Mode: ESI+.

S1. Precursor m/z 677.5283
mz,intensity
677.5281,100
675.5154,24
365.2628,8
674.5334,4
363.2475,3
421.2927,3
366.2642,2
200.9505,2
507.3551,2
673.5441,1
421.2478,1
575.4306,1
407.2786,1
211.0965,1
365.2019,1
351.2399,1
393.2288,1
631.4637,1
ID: Best ion formula, uncertain: C39H74NaO7+. Another ion of the same compound would help confirm this. Elutes at 560 s.

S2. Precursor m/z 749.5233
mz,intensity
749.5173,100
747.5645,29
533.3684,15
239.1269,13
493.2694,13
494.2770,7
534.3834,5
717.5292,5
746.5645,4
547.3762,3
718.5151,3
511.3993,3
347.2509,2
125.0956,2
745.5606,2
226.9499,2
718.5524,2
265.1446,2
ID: Best ion formula, uncertain: C43H75NO7P+. The selected precursor is its M+1 isotope peak. Elutes at 555 s.

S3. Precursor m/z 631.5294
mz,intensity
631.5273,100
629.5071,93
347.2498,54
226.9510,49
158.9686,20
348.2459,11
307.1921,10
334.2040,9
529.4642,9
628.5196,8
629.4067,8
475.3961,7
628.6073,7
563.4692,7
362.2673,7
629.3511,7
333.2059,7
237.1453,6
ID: Likely inorganic or metal-containing ion. This scan alone may not settle the call. (p = 0.77). Elutes at 606 s.

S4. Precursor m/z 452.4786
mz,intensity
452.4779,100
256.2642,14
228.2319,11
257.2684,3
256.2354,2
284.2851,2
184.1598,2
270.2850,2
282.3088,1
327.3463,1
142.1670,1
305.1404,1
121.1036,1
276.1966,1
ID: Likely formula C30H61NO ([M+H]+, ion C30H62NO+). (p = 0.73). Elutes at 602 s.
Peaks:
- 228.2319 = C14H30NO+
- 256.2642 = C16H34NO+ loss of C14H28
- 452.4779 = C30H62NO+ (precursor)
Candidates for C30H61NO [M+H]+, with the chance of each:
- N-tetradecylhexadecanamide, CCCCCCCCCCCCCCCC(=O)NCCCCCCCCCCCCCC 39%
- N-hexadecyltetradecanamide, CCCCCCCCCCCCCCCCNC(=O)CCCCCCCCCCCCC 15%
- not listed 46%

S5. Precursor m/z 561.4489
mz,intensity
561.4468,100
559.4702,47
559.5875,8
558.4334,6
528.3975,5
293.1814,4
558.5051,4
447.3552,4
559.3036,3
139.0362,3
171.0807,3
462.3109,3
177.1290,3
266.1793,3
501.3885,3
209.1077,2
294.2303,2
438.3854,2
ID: Best ion formula, uncertain: C33H62NaO5+. This scan alone may not settle the call. Elutes at 556 s.

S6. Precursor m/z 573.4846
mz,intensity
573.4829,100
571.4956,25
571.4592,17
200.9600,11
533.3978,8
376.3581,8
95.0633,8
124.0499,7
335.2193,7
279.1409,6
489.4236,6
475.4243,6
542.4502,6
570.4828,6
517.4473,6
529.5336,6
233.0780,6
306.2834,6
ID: Best ion formula, uncertain: C37H65O4+. Another ion of the same compound would help confirm this. Elutes at 595 s.

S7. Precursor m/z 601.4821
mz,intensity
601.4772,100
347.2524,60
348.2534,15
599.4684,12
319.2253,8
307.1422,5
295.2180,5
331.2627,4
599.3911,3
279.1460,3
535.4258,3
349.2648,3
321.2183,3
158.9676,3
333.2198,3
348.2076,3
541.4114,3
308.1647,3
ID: Best ion formula, uncertain: C38H65O5+. This scan alone may not settle the call. Elutes at 570 s.

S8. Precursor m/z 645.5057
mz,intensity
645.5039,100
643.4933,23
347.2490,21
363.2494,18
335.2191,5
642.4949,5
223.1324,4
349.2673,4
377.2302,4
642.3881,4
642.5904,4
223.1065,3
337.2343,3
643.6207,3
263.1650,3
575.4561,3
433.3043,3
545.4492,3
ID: Best ion formula, uncertain: C38H70NaO6+. This scan alone may not settle the call. Elutes at 554 s.

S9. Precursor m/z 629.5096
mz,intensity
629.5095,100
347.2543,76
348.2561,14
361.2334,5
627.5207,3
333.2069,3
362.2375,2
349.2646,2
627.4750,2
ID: Best ion formula, uncertain: C38H70NaO5+. (p = 0.70). Elutes at 595 s.
Peaks:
- 361.2334 = C20H34NaO4+
- 629.5095 = C38H70NaO5+ (precursor)

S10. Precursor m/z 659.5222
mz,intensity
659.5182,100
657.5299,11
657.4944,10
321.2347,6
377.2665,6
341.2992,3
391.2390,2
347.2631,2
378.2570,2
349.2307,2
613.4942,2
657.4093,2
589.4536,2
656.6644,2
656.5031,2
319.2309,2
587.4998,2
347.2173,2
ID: Best ion formula, uncertain: C39H72NaO6+. This scan alone may not settle the call. Elutes at 575 s.

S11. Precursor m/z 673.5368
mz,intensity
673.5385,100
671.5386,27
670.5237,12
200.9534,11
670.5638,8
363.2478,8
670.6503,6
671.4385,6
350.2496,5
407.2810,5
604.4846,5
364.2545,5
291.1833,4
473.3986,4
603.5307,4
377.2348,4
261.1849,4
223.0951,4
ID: Best ion formula, uncertain: C40H74NaO6+. This scan alone may not settle the call. Elutes at 579 s.

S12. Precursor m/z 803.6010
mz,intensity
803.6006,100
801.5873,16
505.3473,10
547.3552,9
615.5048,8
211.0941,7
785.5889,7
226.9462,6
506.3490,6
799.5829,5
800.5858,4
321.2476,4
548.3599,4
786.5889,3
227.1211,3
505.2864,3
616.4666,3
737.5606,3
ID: Losses from the precursor: H2O to 785.5889. No confident formula. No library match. Elutes at 564 s.

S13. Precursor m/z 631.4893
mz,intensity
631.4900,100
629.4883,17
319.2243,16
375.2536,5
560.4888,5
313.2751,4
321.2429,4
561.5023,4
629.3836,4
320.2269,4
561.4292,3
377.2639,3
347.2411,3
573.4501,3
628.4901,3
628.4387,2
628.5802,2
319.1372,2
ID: Best ion formula, uncertain: C37H68NaO6+. This scan alone may not settle the call. Elutes at 562 s.

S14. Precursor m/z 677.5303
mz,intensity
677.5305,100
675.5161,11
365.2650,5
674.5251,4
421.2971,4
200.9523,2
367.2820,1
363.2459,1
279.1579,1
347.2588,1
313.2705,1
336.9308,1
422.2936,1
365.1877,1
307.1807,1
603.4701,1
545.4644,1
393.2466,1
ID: Best ion formula, uncertain: C39H74NaO7+. Another ion of the same compound would help confirm this. Elutes at 565 s.

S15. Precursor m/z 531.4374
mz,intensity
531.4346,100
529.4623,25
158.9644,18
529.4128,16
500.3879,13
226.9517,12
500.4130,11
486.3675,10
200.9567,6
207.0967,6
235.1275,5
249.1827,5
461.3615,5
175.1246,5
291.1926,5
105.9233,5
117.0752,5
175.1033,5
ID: Composition C32H60NaO4+; not identified further. This scan alone may not settle the call. Elutes at 570 s.

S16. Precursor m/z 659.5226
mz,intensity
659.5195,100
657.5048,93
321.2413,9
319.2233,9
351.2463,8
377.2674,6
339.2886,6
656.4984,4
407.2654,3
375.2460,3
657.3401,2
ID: Composition C39H72NaO6+; not identified further. Elutes at 555 s.

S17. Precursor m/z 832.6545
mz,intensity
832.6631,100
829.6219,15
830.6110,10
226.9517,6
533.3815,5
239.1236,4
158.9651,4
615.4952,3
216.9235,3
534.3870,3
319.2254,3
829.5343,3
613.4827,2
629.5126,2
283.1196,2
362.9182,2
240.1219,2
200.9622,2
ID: Best ion formula, uncertain: C48H91NNaO8+. Another ion of the same compound would help confirm this. Elutes at 611 s.

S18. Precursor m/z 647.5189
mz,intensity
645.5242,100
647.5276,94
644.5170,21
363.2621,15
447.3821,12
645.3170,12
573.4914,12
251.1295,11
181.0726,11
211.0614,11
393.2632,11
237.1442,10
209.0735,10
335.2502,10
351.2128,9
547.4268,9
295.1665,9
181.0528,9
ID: Best ion formula, uncertain: C38H72NaO6+. Another ion of the same compound would help confirm this. Elutes at 578 s.

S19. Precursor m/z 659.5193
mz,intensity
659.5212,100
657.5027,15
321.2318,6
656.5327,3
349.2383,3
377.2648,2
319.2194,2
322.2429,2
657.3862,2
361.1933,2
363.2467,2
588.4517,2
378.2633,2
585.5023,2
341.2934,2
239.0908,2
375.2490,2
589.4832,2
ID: Best ion formula, uncertain: C39H72NaO6+. This scan alone may not settle the call. Elutes at 573 s.

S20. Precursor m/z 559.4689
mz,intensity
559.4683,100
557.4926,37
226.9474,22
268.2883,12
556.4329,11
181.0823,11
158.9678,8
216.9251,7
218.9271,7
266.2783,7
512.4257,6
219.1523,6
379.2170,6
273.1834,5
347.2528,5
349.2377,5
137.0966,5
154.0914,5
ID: Best ion formula, uncertain: C36H63O4+. This scan alone may not settle the call. Elutes at 586 s.

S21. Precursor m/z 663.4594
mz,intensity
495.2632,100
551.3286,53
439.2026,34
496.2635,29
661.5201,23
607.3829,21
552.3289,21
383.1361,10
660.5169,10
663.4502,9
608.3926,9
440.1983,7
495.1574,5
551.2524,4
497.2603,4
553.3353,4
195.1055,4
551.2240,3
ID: [M+H]+ of C42H63O4P, probably Tris(2,4-di-tert-butylphenyl)phosphate, CC(C)(C)c1ccc(OP(=O)(Oc2ccc(C(C)(C)C)cc2C(C)(C)C)Oc2ccc(C(C)(C)C)cc2C(C)(C)C)c(C(C)(C)C)c1. (p = 0.81). Elutes at 588 s.
Peaks:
- 439.2026 = C26H32O4P+
- 495.2632 = C30H40O4P+ loss of C12H24
- 551.3286 = C34H48O4P+ loss of C8H16
- 663.4502 = C42H64O4P+ (precursor)
Candidates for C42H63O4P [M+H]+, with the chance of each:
- Tris(2,4-di-tert-butylphenyl)phosphate, CC(C)(C)c1ccc(OP(=O)(Oc2ccc(C(C)(C)C)cc2C(C)(C)C)Oc2ccc(C(C)(C)C)cc2C(C)(C)C)c(C(C)(C)C)c1 81%
- not listed 19%

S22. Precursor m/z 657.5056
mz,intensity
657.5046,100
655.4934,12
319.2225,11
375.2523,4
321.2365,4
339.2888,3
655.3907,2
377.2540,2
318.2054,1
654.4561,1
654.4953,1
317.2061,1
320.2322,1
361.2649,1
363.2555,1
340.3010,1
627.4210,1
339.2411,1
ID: Best ion formula, uncertain: C39H70NaO6+. This scan alone may not settle the call. (p = 0.81). Elutes at 557 s.
Peaks:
- 317.2061 = C18H30NaO3+
- 319.2225 = C18H32NaO3+
- 321.2365 = C18H34NaO3+
- 363.2555 = C22H35O4+
- 657.5046 = C39H70NaO6+ (precursor)

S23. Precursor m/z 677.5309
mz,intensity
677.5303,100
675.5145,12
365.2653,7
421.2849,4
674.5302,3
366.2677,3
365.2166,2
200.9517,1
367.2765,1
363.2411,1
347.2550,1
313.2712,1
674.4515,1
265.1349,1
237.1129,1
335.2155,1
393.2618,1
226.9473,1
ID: Best ion formula, uncertain: C39H74NaO7+. Another ion of the same compound would help confirm this. Elutes at 563 s.

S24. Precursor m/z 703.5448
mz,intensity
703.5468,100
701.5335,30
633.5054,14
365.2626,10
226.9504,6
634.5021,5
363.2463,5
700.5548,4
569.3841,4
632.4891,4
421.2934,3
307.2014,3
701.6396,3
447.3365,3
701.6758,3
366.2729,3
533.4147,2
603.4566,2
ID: Best ion formula, uncertain: C45H74NaO4+. The selected precursor is its M+2 isotope peak. Elutes at 562 s.

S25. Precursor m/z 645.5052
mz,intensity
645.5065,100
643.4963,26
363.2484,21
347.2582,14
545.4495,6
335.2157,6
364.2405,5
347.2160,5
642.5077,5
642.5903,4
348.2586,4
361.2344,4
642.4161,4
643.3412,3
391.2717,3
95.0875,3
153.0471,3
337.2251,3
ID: Best ion formula, uncertain: C38H70NaO6+. This scan alone may not settle the call. Elutes at 556 s.

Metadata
Source given for the study: animalia
MS platform: maXis
Preparation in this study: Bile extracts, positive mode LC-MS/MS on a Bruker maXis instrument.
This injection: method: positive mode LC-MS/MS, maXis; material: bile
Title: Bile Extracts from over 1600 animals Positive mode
Tags: Bile Acids, Animals, Bile Salts
Accession: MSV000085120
